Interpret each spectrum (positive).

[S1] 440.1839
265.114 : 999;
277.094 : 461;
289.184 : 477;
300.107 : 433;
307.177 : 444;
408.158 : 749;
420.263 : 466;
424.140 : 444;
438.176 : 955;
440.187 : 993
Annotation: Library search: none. Formula: undetermined. Neutral losses: CH4O to 408.158. tR 486 s.

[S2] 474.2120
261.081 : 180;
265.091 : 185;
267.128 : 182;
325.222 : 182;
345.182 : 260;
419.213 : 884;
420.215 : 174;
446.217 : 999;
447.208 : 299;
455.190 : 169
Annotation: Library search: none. Formula: undetermined. Neutral losses: CO to 446.217. tR 493 s.

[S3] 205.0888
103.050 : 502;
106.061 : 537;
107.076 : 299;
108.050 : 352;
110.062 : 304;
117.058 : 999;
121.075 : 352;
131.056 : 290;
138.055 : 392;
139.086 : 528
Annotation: Possibly a dimer of the ion at 103.050. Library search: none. Formula: undetermined. tR 453 s.

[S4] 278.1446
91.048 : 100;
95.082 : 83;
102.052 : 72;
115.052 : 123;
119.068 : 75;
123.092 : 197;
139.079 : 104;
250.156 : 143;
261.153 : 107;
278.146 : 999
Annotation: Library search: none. Formula: undetermined. Small ions: 123.092 C7H11N2+, 119.068 C5H11O3+. tR 509 s.

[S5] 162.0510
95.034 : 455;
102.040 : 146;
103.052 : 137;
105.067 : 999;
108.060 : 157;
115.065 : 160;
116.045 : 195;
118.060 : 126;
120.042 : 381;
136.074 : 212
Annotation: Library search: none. Formula: undetermined. Neutral losses: CO2 to 118.060, CH2O2 to 116.045. tR 435 s.

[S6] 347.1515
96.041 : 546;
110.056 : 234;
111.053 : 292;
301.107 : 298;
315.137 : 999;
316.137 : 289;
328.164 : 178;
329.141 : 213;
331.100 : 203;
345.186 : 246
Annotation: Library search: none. Formula: undetermined. Neutral losses: H2O to 329.141, C2H6O to 301.107. tR 494 s.

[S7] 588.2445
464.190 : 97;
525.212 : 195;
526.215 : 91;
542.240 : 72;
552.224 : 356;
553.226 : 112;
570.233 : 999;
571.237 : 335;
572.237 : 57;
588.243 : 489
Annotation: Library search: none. Candidate ion formulas, none certain: C30H38NO11+ (92% of fragment height). If right, neutral C30H37NO11, [M+H]+. Assuming C30H38NO11+: fragment formulas: 570.233 C30H36NO10+, 552.224 C30H34NO9+, 542.240 C29H36NO9+, 525.212 C29H33O9+, 464.190 C23H30NO9+. Neutral losses: H2O to 570.233, 2 H2O to 552.224. tR 522 s.

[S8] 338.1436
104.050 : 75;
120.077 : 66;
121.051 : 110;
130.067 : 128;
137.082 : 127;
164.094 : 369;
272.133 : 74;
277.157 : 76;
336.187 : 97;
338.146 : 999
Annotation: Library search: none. Formula: undetermined. tR 423 s.

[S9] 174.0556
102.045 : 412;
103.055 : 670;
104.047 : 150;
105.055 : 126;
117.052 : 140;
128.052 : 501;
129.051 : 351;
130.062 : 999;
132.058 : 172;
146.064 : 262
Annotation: Likely formula C10H7NO2 ([M+H]+, ion C10H8NO2+). tR 403 s.

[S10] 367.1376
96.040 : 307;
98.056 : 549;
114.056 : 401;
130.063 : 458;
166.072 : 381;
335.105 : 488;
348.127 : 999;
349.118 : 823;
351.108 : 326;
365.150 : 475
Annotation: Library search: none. Formula: undetermined. Small ions: 114.056 C5H8NO2+. tR 450 s.

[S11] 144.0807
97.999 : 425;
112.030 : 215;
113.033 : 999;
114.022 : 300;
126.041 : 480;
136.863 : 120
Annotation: Tentative composition C10H10N+. Some main peaks are unassigned, so the spectrum may be mixed. tR 362 s.

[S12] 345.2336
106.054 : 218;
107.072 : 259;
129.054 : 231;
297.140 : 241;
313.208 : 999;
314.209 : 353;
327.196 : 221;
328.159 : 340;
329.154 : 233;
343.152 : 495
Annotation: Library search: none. Formula: undetermined. Neutral losses: CH4O to 313.208. tR 480 s.

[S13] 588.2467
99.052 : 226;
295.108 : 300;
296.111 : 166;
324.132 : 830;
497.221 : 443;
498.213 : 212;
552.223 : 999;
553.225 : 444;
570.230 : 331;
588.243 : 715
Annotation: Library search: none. Formula: undetermined. Neutral losses: H2O to 570.230, 2 H2O to 552.223. tR 456 s.

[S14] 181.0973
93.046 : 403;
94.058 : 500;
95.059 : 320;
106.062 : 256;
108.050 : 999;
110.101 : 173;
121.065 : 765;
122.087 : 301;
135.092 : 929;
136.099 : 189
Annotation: Tentative composition C9H13N2O2+. Some main peaks are unassigned, so the spectrum may be mixed. tR 412 s.

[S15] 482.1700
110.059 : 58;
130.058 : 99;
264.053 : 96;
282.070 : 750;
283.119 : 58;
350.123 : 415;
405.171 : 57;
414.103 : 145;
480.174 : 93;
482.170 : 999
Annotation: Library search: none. Formula: undetermined. Neutral losses: C5H8 to 414.103, C5H8O4 to 350.123. tR 379 s.

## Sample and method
Organism or sample type: Bacillus subtilis
Acquired on: micrOTOF-Q II
Study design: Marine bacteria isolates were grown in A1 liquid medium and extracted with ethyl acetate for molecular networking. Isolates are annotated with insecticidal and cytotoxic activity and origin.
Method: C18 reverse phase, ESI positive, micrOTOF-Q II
Material: bacterial culture extract
Extract: ethyl acetate
Medium: A1 liquid medium
Insecticidal activity class: A
Data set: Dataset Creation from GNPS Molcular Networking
